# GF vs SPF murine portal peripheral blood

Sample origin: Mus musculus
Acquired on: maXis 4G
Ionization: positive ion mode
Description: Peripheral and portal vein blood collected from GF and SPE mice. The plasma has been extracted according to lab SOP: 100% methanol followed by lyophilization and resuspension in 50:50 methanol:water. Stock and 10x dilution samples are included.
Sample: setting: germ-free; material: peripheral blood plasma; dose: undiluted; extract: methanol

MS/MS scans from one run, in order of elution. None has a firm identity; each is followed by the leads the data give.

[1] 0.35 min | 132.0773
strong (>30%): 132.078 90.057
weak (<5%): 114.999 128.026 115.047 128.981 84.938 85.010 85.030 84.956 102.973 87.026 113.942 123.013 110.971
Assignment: The ion is C4H10N3O2+. This scan alone may not settle the call.

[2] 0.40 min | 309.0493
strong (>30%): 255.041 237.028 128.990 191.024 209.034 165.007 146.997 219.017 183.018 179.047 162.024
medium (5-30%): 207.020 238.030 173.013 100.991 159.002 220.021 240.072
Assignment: Losses from the precursor: C6H10O5 to 146.997. No confident formula. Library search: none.

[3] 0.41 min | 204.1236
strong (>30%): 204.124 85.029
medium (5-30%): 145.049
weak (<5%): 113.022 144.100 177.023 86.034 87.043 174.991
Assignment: The ion is C9H18NO4+. This scan alone may not settle the call. Estimated probability 0.98.
Assigned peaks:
- 85.029: C4H5O2+
- 204.124: C9H18NO4+ precursor

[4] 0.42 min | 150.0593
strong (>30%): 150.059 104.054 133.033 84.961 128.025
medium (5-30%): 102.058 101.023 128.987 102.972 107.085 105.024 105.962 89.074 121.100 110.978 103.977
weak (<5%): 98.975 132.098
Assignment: Ion C5H12NO2S+, likely [M+H]+ of C5H11NO2S; structure open. This scan alone may not settle the call. Estimated probability 0.82.
Assigned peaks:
- 104.054: C4H10NS+ (CH2O2 lost)
- 133.033: C5H9O2S+ (NH3 lost)
- 150.059: C5H12NO2S+ precursor
Chance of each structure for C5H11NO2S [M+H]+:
- Methionine, CSCCC(N)C(=O)O 0.29
- other 0.71

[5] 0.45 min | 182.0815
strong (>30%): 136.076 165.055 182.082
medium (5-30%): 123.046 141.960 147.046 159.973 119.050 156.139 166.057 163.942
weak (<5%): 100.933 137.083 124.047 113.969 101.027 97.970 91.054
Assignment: Losses from the precursor: NH3 to 165.055, H2O + NH3 to 147.046, CH2O2 to 136.076. Formula candidates: C9H12NO3+ (score 0.89, explains 39%). Top candidate: [M+H]+ of C9H11NO3. Under C9H12NO3+: peaks explained: 165.055 C9H9O3+, 136.076 C8H10NO+, 123.046 C7H7O2+, 119.050 C8H7O+. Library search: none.

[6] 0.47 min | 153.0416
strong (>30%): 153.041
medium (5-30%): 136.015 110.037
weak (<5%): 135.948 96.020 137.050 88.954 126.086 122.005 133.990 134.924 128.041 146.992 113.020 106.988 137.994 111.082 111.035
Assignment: Tentative composition C5H5N4O2+.

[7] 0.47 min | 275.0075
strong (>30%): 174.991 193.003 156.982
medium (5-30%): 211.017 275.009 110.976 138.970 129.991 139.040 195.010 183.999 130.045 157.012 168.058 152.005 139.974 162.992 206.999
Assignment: Reads as metal adduct ion. This scan alone may not settle the call. Estimated probability 0.83.

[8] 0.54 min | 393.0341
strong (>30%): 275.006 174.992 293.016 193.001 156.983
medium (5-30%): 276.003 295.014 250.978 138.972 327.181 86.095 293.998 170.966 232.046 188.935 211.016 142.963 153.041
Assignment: Formula candidates: C11H13N4O10S+ (score 0.14, explains 82%). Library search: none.

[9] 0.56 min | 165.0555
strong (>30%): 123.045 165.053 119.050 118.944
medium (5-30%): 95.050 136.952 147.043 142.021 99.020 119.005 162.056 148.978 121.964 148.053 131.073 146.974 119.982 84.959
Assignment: Losses from the precursor: C2H2O to 123.045, CH2O2 to 119.050. Small ions: 123.045 C7H7O2+. No confident formula. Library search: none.

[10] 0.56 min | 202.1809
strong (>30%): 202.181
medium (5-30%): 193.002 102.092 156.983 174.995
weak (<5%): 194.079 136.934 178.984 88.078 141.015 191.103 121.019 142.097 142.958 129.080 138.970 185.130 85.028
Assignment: Tentative composition C11H24NO2+.

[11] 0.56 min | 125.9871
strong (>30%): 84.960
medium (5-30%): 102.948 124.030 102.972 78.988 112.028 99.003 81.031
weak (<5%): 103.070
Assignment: Reads as inorganic or metal-containing ion. This scan alone may not settle the call. Estimated probability 0.67.

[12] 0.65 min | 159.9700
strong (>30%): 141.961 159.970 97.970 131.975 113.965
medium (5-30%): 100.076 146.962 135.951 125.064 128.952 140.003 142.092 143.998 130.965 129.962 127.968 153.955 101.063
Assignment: Tentative composition C4H2NO4S+. Estimated probability 0.87.
Assigned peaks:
- 97.970: C3NOS+ (CH2O3 lost)
- 113.965: C3NO2S+ (CH2O2 lost)
- 131.975: C3H2NO3S+ (CO lost)
- 141.961: C4NO3S+ (H2O lost)
- 146.962: C3HNO4S+•
- 159.970: C4H2NO4S+ precursor

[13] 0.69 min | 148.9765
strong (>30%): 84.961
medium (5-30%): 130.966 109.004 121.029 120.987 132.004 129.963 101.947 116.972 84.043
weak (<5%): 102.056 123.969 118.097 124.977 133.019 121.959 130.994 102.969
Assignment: Likely iron adduct ion: FeC2H7NO3+. Estimated probability 0.96.

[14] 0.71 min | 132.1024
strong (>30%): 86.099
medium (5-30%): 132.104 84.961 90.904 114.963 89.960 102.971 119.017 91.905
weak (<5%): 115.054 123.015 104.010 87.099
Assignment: The ion is C6H14NO2+. This scan alone may not settle the call.

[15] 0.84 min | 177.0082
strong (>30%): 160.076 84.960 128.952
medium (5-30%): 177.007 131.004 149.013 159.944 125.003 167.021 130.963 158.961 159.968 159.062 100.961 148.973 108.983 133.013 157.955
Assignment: Likely iron adduct ion: FeC5H10N2Na+. This scan alone may not settle the call. Estimated probability 0.69.

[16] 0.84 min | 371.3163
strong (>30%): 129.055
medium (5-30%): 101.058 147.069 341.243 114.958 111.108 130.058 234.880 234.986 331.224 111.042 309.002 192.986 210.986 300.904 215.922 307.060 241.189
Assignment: The ion is C22H43O4+.

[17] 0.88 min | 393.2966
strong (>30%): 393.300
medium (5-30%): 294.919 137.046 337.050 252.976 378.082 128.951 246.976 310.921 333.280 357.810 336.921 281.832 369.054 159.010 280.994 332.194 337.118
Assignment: The ion is C22H42NaO4+. This ion alone may not settle the call. Much of the strong signal is not assigned to this ion.

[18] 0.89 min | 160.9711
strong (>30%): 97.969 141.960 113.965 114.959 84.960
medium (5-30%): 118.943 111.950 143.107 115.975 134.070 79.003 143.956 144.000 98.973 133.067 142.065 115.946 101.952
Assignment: Reads as inorganic or metal-containing ion. Estimated probability 0.65.

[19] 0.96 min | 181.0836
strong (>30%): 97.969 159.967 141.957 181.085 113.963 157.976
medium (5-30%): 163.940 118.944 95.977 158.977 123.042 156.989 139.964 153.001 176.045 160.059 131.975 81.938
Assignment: Reads as inorganic or metal-containing ion. This scan alone may not settle the call. Estimated probability 0.78.

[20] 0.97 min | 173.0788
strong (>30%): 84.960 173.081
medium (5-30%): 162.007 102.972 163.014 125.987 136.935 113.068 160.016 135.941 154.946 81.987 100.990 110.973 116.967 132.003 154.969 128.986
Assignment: Reads as inorganic or metal-containing ion. This scan alone may not settle the call. Estimated probability 0.76.

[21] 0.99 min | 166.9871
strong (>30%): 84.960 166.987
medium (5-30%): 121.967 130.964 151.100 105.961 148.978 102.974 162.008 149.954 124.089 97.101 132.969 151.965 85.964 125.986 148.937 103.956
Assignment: Reads as inorganic or metal-containing ion. Estimated probability 0.80.

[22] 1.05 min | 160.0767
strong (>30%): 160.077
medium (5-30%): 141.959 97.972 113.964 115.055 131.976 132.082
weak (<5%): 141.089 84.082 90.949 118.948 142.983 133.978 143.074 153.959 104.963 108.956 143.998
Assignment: Losses from the precursor: CO to 132.082. Small ions: 132.082 C9H10N+, 115.055 C9H7+, 84.082 C5H10N+. Possible markers: 84.082 (lysine or pipecolate immonium). No confident formula. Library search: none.

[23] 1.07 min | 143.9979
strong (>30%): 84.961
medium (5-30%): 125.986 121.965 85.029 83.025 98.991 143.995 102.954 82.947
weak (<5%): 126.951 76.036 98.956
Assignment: Reads as inorganic or metal-containing ion. Estimated probability 0.80.

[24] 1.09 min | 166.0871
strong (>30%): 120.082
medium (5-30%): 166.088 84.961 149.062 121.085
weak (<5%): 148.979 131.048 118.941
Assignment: Ion C9H12NO2+, likely [M+H]+ of C9H11NO2; structure open. This scan alone may not settle the call. Estimated probability 0.80.
Assigned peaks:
- 120.082: C8H10N+ (CH2O2 lost)
- 166.088: C9H12NO2+ precursor
Chance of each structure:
- Cinnamic acid, O=C(O)C=Cc1ccccc1 as [M+NH4]+ 0.19
- Phenylalanine, NC(Cc1ccccc1)C(=O)O as [M+H]+ 0.03
- other 0.78

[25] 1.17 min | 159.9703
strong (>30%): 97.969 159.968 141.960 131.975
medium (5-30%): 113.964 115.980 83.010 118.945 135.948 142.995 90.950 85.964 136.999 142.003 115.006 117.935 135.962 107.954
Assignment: Reads as inorganic or metal-containing ion. Estimated probability 0.80.
